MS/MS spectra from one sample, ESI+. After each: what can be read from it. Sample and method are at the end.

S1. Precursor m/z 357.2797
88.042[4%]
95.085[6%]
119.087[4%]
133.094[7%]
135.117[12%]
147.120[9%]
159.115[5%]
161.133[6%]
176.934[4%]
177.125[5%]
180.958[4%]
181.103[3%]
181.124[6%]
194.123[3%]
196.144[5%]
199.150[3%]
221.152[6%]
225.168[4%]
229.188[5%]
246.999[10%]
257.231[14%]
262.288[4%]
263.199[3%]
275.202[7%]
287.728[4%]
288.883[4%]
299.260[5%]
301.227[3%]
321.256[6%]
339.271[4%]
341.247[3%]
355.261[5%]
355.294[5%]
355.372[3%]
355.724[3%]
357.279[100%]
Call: Tentative composition C24H37O2+. tR 6.5 min.

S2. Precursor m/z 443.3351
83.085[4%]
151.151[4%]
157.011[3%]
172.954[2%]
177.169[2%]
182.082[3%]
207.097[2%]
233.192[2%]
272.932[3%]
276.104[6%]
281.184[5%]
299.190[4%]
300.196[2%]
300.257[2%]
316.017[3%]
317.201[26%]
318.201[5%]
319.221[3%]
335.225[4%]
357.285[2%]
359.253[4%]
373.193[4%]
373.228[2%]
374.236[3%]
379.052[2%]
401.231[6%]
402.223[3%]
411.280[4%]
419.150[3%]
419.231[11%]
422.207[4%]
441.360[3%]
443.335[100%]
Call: Ion formula C23H48NaO6+; adduct and structure open. Another ion of the same compound would help confirm this. tR 6.6 min.

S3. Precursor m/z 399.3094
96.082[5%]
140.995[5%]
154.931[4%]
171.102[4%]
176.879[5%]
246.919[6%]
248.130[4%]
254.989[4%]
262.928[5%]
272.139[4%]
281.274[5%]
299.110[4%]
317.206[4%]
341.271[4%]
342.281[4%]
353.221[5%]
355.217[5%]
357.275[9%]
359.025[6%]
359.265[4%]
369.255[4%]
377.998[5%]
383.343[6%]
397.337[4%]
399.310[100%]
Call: Ion formula C21H44NaO5+; adduct and structure open. Another ion of the same compound would help confirm this. tR 6.6 min.

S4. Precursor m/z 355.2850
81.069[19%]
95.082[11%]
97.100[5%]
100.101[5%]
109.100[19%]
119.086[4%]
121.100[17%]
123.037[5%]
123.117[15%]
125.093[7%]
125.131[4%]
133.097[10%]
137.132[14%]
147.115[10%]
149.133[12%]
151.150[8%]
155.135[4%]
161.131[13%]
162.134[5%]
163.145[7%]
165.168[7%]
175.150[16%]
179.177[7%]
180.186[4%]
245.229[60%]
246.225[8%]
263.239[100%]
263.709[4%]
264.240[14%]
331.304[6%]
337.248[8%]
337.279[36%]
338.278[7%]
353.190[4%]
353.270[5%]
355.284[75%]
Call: Ion formula C21H39O4+; adduct and structure open. This scan alone may not settle the call. tR 6.7 min.

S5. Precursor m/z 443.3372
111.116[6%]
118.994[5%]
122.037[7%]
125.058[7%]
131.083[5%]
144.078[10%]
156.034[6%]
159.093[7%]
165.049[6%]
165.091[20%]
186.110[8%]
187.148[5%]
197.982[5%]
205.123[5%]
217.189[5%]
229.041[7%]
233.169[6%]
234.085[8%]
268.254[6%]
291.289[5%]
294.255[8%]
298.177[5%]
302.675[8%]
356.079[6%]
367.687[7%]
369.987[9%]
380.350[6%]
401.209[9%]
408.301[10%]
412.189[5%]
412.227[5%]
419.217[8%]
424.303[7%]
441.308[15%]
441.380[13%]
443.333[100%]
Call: Neutral losses: H2O + NH3 to 408.301. Small ions: 111.116 C8H15+. tR 6.5 min.

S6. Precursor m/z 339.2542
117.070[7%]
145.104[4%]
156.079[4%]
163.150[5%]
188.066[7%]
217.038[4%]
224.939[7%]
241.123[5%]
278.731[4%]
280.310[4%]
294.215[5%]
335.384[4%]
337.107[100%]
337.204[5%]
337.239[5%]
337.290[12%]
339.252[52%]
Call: Tentative composition C20H35O4+. This scan alone may not settle the call. Much of the strong signal is not assigned to this ion. tR 6.6 min.

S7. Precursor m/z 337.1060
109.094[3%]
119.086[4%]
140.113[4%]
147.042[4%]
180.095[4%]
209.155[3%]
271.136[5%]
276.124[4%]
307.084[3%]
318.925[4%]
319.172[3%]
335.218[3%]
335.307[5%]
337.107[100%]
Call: Ion formula C18H18NaO5+; adduct and structure open. Another ion of the same compound would help confirm this. tR 6.7 min.

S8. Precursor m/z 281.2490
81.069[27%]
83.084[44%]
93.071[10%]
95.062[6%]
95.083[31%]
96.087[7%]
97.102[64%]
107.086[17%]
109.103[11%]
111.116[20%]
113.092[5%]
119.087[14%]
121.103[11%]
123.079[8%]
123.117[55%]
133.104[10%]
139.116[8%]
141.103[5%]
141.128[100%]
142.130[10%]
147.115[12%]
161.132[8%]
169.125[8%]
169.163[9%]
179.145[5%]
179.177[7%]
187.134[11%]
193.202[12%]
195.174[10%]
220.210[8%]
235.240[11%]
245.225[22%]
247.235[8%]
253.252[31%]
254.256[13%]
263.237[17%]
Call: Ion formula C18H33O2+; adduct and structure open. This scan alone may not settle the call. tR 6.5 min.
Peak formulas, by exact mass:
- m/z 263.237 C18H31O+ loss of H2O
- m/z 253.252 C17H33O+ loss of CO
- m/z 245.225 C18H29+ loss of 2 H2O
- m/z 195.174 C13H23O+ loss of C5H10O
- m/z 141.128 C9H17O+
- m/z 123.117 C9H15+
- m/z 111.116 C8H15+
- m/z 107.086 C8H11+
- m/z 97.102 C7H13+
- m/z 93.071 C7H9+
- m/z 81.069 C6H9+

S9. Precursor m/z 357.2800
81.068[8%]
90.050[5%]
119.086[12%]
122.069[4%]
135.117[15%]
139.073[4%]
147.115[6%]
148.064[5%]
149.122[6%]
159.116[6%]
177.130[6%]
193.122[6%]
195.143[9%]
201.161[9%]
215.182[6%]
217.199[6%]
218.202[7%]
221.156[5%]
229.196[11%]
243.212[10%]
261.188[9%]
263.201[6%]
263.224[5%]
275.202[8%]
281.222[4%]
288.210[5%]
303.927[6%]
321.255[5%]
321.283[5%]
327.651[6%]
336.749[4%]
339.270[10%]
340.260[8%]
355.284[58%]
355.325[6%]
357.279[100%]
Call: Tentative composition C24H37O2+. tR 6.6 min.

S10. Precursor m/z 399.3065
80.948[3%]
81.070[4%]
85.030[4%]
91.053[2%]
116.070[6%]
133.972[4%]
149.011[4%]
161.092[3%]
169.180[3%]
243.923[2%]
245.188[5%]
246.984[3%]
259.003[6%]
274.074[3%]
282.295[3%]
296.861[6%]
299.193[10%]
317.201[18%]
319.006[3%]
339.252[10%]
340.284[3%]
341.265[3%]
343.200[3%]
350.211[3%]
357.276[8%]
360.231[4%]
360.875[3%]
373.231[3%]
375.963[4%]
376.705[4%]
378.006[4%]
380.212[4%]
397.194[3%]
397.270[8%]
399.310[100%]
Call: Tentative composition C21H44NaO5+. Another ion of the same compound would help confirm this. tR 6.6 min.

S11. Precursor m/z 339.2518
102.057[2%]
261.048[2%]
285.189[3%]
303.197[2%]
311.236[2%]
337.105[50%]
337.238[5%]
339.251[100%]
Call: Tentative composition C20H35O4+. This scan alone may not settle the call. tR 6.6 min.

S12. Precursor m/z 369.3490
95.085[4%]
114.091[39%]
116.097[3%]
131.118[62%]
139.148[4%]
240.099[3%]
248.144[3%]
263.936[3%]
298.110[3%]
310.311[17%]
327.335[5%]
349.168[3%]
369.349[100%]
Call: [M+H]+ of C22H44N2O2; a weak lead is CCCCCCCCCCCCCCCC(=O)NCCCCNC(C)=O or something close to it. The candidate was generated in silico. Class: Carboximidic acids and derivatives. tR 6.7 min.
Chance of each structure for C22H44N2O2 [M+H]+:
- CCCCCCCCCCCCCCCC(=O)NCCCCNC(C)=O (in silico): 0.75
- not listed: 0.25
Peak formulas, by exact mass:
- m/z 369.349 precursor
- m/z 327.335 C20H43N2O+ loss of C2H2O
- m/z 310.311 C20H40NO+ loss of C2H5NO
- m/z 139.148 C10H19+
- m/z 131.118 C6H15N2O+
- m/z 114.091 C6H12NO+
- m/z 95.085 C7H11+

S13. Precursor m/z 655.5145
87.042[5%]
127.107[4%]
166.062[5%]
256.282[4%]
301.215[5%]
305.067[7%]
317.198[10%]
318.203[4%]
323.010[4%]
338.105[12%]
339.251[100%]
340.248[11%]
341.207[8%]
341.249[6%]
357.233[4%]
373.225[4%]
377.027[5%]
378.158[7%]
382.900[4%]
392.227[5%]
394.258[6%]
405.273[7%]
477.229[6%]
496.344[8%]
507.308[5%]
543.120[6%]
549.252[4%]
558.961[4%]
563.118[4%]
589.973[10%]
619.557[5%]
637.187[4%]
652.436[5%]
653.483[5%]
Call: Tentative composition C36H72NaO8+. This scan alone may not settle the call. tR 6.6 min.
Peak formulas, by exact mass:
- m/z 341.249 C23H33O2+
- m/z 317.198 C16H29O6+

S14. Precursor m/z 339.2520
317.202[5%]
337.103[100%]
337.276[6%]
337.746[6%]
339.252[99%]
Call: Tentative composition C20H35O4+. This scan alone may not settle the call. tR 6.6 min.

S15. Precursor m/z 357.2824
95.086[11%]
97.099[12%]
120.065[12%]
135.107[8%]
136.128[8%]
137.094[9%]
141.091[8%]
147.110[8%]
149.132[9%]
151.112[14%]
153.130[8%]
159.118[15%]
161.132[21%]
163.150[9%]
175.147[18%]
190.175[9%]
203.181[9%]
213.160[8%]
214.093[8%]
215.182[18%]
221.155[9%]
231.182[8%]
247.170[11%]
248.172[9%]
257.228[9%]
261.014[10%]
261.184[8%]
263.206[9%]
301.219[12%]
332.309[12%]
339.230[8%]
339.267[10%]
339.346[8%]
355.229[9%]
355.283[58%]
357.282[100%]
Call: Neutral losses: C4H8 to 301.219. Small ions: 159.118 C12H15+, 120.065 C4H10NO3+, 95.086 C7H11+. tR 6.6 min.

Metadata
Sample origin: Homo sapiens
Acquired on: impact
Sample metadata: material: feces; extract: ethanol-water (9:1); method: C18 reverse phase, ESI positive, Maxis Impact HD; clinical group: healthy; time: day 6
Dataset: Malawi Legume Study
Tags: Stool, metabolomics
Accession: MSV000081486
